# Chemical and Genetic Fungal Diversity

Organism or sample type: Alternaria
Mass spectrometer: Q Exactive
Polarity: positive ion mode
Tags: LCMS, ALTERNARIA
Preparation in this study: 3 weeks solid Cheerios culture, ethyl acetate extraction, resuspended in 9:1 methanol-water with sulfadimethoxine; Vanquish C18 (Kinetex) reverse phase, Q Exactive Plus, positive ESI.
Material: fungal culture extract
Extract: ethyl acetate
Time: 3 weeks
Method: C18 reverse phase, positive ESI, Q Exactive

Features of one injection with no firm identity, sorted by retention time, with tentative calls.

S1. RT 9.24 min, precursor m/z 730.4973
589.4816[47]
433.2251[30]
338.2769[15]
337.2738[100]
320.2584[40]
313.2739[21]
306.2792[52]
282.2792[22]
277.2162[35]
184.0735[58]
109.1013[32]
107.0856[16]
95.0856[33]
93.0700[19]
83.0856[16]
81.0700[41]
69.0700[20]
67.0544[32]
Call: Candidate ion formulas, none certain: C39H69N3NaO8+ (95% of fragment height). The first would be C39H69N3O8 as [M+Na]+. Under C39H69N3NaO8+: assigned ions: 337.2738 C21H37O3+, 320.2584 C20H34NO2+, 313.2739 C19H37O3+, 306.2792 C20H36NO+, 282.2792 C18H36NO+, 277.2162 C18H29O2+, 184.0735 C10H11NNaO+, 109.1013 C8H13+, 107.0856 C8H11+, 95.0856 C7H11+, 93.0700 C7H9+, 83.0856 C6H11+, 81.0700 C6H9+, 69.0700 C5H9+, 67.0544 C5H7+.

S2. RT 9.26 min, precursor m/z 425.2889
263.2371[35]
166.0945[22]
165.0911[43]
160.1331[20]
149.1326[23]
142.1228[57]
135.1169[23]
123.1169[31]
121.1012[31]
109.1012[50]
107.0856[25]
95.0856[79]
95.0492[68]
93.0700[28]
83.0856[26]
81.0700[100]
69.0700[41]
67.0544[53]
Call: Likely formula C24H40O6 ([M+H]+, ion C24H41O6+). A better scan would help confirm this. Estimated probability 0.83.
Chance of each structure for C24H40O6 [M+H]+: 13% 12,14-dihydroxy-1-(2,4,6-trihydroxyphenyl)octadecan-1-one, CCCCC(O)CC(O)CCCCCCCCCCC(=O)c1c(O)cc(O)cc1O; 87% not listed
Annotated peaks: 67.0544 C5H7+; 69.0700 C5H9+; 81.0700 C6H9+; 83.0856 C6H11+; 93.0700 C7H9+; 95.0492 C6H7O+; 95.0856 C7H11+; 107.0856 C8H11+; 109.1012 C8H13+; 123.1169 C9H15+; 135.1169 C10H15+; 149.1326 C11H17+; 165.0911 C10H13O2+; 263.2371 C18H31O+

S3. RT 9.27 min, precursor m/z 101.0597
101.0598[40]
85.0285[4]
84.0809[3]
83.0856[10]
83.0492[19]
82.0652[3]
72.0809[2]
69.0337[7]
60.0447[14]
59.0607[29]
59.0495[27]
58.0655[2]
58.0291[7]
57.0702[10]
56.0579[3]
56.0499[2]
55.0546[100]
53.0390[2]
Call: Likely 5-valerolactone, O=C1CCCCO1 or a close isomer (C5H8O2, [M+H]+). Likely class: Lactones. Estimated probability 0.76.
Chance of each structure for C5H8O2 [M+H]+: 28% 5-valerolactone, O=C1CCCCO1; 4% Gamma-Valerolactone, CC1CCC(=O)O1; 68% not listed
Annotated peaks: 55.0546 C4H7+; 57.0702 C4H9+; 59.0495 C3H7O+; 69.0337 C4H5O+; 83.0492 C5H7O+; 101.0598 C5H9O2+ (precursor)

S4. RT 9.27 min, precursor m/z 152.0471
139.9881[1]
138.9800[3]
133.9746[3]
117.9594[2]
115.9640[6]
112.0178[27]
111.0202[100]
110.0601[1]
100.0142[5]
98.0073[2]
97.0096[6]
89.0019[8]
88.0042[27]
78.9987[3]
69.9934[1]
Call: [M+K]+ of C6H11NO; best candidate, uncertain: Caprolactam, OC1=NCCCCC1. This ion alone may not settle the call. Estimated probability 0.63.
Annotated peaks: 111.0202 C4H8KO+

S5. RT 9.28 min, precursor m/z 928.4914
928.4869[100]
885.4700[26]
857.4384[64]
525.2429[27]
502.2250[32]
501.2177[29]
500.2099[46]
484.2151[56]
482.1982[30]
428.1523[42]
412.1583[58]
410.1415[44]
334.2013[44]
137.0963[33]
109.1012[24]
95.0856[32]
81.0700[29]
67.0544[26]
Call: By mass alone: 137.0963 C9H13O+, 109.1012 C8H13+, 95.0856 C7H11+, 81.0700 C6H9+, 67.0544 C5H7+.

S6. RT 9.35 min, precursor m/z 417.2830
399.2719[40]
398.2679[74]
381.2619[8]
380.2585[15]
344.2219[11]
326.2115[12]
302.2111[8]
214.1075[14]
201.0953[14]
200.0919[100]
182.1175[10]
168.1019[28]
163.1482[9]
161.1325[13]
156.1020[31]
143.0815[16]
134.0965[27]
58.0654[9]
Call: Likely formula C25H37NO4 ([M+H]+, ion C25H38NO4+). What was isolated is the M+1 isotope of that ion. Estimated probability 0.91.

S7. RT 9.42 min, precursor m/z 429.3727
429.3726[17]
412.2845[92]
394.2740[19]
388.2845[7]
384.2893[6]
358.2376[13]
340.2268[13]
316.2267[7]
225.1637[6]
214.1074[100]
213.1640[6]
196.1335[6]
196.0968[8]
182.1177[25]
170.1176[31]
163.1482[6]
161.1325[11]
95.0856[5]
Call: Best ion formula, uncertain: C29H49O2+. A better scan would help confirm this. Much of the strong signal is not assigned to this ion.

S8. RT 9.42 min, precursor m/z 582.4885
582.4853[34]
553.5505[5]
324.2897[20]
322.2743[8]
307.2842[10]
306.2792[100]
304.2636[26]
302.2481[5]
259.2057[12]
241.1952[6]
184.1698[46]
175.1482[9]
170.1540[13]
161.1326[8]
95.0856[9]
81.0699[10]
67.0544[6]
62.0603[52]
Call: Candidate ion formulas, none certain: C38H64NO3+ (90% of fragment height). Under C38H64NO3+: peaks explained: 324.2897 C20H38NO2+, 322.2743 C20H36NO2+, 306.2792 C20H36NO+, 304.2636 C20H34NO+, 302.2481 C20H32NO+, 259.2057 C18H27O+, 241.1952 C18H25+, 184.1698 C11H22NO+, 175.1482 C13H19+, 170.1540 C10H20NO+, 161.1326 C12H17+, 95.0856 C7H11+, 81.0699 C6H9+, 67.0544 C5H7+, 62.0603 C2H8NO+.

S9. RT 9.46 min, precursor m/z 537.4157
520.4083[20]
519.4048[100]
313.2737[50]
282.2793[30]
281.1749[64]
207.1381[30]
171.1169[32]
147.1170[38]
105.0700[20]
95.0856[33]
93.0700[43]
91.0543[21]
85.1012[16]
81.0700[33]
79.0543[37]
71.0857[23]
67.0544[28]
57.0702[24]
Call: Best ion formula, uncertain: C32H57O6+. Estimated probability 0.78.
Annotated peaks: 57.0702 C4H9+; 67.0544 C5H7+; 71.0857 C5H11+; 79.0543 C6H7+; 81.0700 C6H9+; 85.1012 C6H13+; 91.0543 C7H7+; 93.0700 C7H9+; 95.0856 C7H11+; 105.0700 C8H9+; 147.1170 C11H15+; 171.1169 C13H15+; 207.1381 C13H19O2+; 281.1749 C16H25O4+; 313.2737 C19H37O3+; 519.4048 C32H55O5+

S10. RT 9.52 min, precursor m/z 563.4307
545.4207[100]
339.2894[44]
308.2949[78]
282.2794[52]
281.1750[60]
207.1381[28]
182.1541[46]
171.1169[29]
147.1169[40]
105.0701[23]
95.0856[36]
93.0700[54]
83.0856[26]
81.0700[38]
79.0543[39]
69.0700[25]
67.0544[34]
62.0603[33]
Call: Likely formula C34H58O6 ([M+H]+, ion C34H59O6+). Estimated probability 0.78.
Annotated peaks: 67.0544 C5H7+; 69.0700 C5H9+; 79.0543 C6H7+; 81.0700 C6H9+; 83.0856 C6H11+; 93.0700 C7H9+; 95.0856 C7H11+; 105.0701 C8H9+; 147.1169 C11H15+; 171.1169 C13H15+; 207.1381 C13H19O2+; 281.1750 C16H25O4+; 339.2894 C21H39O3+; 545.4207 C34H57O5+

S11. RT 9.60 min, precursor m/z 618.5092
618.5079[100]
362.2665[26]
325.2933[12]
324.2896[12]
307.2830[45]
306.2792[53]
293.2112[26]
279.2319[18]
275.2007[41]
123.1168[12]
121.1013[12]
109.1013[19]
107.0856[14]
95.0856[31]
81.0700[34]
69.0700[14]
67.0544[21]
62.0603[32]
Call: Best ion formula, uncertain: C38H68NO5+. This ion alone may not settle the call. Estimated probability 0.63.
Annotated peaks: 62.0603 C2H8NO+; 67.0544 C5H7+; 69.0700 C5H9+; 81.0700 C6H9+; 95.0856 C7H11+; 107.0856 C8H11+; 109.1013 C8H13+; 123.1168 C9H15+; 275.2007 C18H27O2+; 279.2319 C18H31O2+; 293.2112 C18H29O3+; 306.2792 C20H36NO+; 324.2896 C20H38NO2+; 618.5079 C38H68NO5+ (precursor)

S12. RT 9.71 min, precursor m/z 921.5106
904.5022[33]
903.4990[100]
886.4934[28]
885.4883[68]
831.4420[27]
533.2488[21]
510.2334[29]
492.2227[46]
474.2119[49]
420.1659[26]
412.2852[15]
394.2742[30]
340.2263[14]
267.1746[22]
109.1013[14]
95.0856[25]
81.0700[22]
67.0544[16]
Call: Losses from the precursor: H2O to 903.4990, 2 H2O to 885.4883. By mass alone: 109.1013 C8H13+, 95.0856 C7H11+, 81.0700 C6H9+, 67.0544 C5H7+.

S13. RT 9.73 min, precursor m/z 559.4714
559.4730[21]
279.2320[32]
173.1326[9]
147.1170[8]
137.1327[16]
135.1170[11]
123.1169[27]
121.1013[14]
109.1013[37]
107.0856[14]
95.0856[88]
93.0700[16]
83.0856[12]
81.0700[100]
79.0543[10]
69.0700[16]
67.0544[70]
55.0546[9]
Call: Best ion formula, uncertain: C36H63O4+. Estimated probability 0.82.
Annotated peaks: 55.0546 C4H7+; 67.0544 C5H7+; 69.0700 C5H9+; 79.0543 C6H7+; 81.0700 C6H9+; 83.0856 C6H11+; 93.0700 C7H9+; 95.0856 C7H11+; 107.0856 C8H11+; 109.1013 C8H13+; 123.1169 C9H15+; 135.1170 C10H15+; 137.1327 C10H17+; 147.1170 C11H15+; 173.1326 C13H17+; 279.2320 C18H31O2+; 559.4730 C36H63O4+ (precursor)

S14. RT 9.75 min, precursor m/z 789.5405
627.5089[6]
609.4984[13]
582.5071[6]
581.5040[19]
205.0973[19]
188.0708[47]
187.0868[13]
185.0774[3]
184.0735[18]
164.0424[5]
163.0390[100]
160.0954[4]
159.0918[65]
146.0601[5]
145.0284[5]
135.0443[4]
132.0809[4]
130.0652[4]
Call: Best ion formula, uncertain: C44H79NaO8P+. This ion alone may not settle the call. Estimated probability 0.50.
Annotated peaks: 135.0443 C8H7O2+; 145.0284 C9H5O2+; 163.0390 C9H7O3+; 184.0735 C9H12O4+•; 205.0973 C7H19NaO3P+; 609.4984 C35H71NaO4P+; 627.5089 C35H73NaO5P+

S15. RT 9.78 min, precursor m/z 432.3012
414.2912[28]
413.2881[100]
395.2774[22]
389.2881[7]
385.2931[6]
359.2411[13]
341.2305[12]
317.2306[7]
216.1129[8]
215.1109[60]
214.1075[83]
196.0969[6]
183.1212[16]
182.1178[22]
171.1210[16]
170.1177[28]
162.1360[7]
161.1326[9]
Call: By mass alone: 170.1177 C9H16NO2+, 161.1326 C12H17+.

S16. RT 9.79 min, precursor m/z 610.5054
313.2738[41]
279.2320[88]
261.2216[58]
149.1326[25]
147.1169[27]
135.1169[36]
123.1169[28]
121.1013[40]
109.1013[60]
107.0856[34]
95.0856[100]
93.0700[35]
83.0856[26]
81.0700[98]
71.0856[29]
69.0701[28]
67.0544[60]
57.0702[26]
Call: Likely formula C36H64O6 ([M+NH4]+, ion C36H68NO6+). Estimated probability 0.85.
Annotated peaks: 57.0702 C4H9+; 67.0544 C5H7+; 69.0701 C5H9+; 71.0856 C5H11+; 81.0700 C6H9+; 83.0856 C6H11+; 93.0700 C7H9+; 95.0856 C7H11+; 107.0856 C8H11+; 109.1013 C8H13+; 123.1169 C9H15+; 135.1169 C10H15+; 147.1169 C11H15+; 149.1326 C11H17+; 261.2216 C18H29O+; 279.2320 C18H31O2+; 313.2738 C19H37O3+

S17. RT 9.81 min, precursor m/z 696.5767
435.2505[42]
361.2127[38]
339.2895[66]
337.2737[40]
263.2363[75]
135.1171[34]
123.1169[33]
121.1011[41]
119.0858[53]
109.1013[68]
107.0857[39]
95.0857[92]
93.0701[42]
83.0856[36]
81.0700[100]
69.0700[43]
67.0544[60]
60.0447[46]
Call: Candidate ion formulas, none certain: C41H78NO7+ (87% of fragment height). The first would be C41H77NO7 as [M+H]+. Under C41H78NO7+: fragments: 339.2895 C21H39O3+, 337.2737 C21H37O3+, 263.2363 C18H31O+, 135.1171 C10H15+, 123.1169 C9H15+, 119.0858 C9H11+, 109.1013 C8H13+, 107.0857 C8H11+, 95.0857 C7H11+, 93.0701 C7H9+, 83.0856 C6H11+, 81.0700 C6H9+, 69.0700 C5H9+, 67.0544 C5H7+, 60.0447 C2H6NO+.

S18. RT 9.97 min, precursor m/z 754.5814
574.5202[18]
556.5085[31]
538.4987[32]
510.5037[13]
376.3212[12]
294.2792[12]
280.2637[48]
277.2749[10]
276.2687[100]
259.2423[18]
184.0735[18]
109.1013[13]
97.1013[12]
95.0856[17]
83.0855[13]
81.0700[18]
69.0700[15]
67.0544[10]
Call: Likely formula C43H79NO9 ([M+H]+, ion C43H80NO9+). Estimated probability 0.95.
Annotated peaks: 67.0544 C5H7+; 69.0700 C5H9+; 81.0700 C6H9+; 83.0855 C6H11+; 95.0856 C7H11+; 97.1013 C7H13+; 109.1013 C8H13+; 184.0735 C9H12O4+•; 259.2423 C19H31+; 276.2687 C19H34N+; 280.2637 C18H34NO+; 294.2792 C19H36NO+; 376.3212 C24H42NO2+; 510.5037 C36H64N+; 556.5085 C37H66NO2+; 574.5202 C37H68NO3+

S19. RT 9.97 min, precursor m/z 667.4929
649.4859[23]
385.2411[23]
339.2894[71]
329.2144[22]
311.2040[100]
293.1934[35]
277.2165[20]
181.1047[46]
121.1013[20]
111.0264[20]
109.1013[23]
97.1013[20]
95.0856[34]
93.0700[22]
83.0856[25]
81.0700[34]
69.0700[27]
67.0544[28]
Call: By mass alone: 109.1013 C8H13+, 97.1013 C7H13+, 95.0856 C7H11+, 93.0700 C7H9+, 83.0856 C6H11+, 81.0700 C6H9+, 69.0700 C5H9+, 67.0544 C5H7+.

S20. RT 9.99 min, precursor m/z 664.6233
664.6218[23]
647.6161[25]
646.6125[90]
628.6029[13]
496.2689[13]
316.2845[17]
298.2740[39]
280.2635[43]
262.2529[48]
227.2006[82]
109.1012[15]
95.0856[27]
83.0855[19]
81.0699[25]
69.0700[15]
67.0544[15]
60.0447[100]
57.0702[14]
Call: Likely formula C42H81NO4 ([M+H]+, ion C42H82NO4+). Estimated probability 0.89.
Annotated peaks: 57.0702 C4H9+; 60.0447 C2H6NO+; 67.0544 C5H7+; 69.0700 C5H9+; 81.0699 C6H9+; 83.0855 C6H11+; 95.0856 C7H11+; 109.1012 C8H13+; 227.2006 C14H27O2+; 262.2529 C18H32N+; 280.2635 C18H34NO+; 298.2740 C18H36NO2+; 316.2845 C18H38NO3+; 628.6029 C42H78NO2+; 646.6125 C42H80NO3+; 664.6218 C42H82NO4+ (precursor)

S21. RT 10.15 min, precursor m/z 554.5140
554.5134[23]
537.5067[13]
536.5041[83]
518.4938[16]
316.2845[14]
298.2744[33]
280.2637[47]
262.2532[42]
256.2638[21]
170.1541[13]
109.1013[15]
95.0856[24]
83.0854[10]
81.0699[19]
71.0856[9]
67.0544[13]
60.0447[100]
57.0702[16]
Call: A weak lead: Cer 34:1;O3, C34H67NO4, [M+H]+. Estimated probability 0.65.
Annotated peaks: 57.0702 C4H9+; 60.0447 C2H6NO+; 67.0544 C5H7+; 71.0856 C5H11+; 81.0699 C6H9+; 83.0854 C6H11+; 95.0856 C7H11+; 109.1013 C8H13+; 170.1541 C10H20NO+; 256.2638 C16H34NO+; 262.2532 C18H32N+; 280.2637 C18H34NO+; 298.2744 C18H36NO2+; 316.2845 C18H38NO3+; 518.4938 C34H64NO2+; 536.5041 C34H66NO3+; 554.5134 C34H68NO4+ (precursor)

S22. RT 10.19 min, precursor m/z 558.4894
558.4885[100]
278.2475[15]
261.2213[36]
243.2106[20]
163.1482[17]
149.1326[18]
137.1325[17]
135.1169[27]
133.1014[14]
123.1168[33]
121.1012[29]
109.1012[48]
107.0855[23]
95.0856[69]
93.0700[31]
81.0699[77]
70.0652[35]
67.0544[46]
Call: Candidate ion formulas, none certain: C36H64NO3+ (100% of fragment height). Under C36H64NO3+: fragment formulas: 278.2475 C18H32NO+, 261.2213 C18H29O+, 243.2106 C18H27+, 163.1482 C12H19+, 149.1326 C11H17+, 137.1325 C10H17+, 135.1169 C10H15+, 133.1014 C10H13+, 123.1168 C9H15+, 109.1012 C8H13+, 107.0855 C8H11+, 95.0856 C7H11+, 93.0700 C7H9+, 81.0699 C6H9+, 70.0652 C4H8N+, 67.0544 C5H7+.

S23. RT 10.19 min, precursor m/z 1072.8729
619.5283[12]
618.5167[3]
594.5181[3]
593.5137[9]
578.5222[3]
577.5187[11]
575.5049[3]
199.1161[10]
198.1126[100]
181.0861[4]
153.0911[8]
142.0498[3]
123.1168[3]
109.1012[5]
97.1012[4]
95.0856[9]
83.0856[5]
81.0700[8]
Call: By mass alone: 109.1012 C8H13+, 95.0856 C7H11+, 81.0700 C6H9+.

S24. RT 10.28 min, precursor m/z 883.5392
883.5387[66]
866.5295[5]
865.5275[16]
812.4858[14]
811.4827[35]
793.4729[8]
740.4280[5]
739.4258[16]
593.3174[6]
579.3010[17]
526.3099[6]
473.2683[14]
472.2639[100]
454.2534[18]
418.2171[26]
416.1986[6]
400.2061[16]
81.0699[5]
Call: Losses from the precursor: H2O to 865.5275. By mass alone: 81.0699 C6H9+.

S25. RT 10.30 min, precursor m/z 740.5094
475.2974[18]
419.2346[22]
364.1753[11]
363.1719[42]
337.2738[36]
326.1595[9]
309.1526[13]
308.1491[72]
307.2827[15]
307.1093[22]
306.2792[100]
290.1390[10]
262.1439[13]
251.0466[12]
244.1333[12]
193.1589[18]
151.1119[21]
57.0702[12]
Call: By mass alone: 151.1119 C10H15O+, 57.0702 C4H9+.
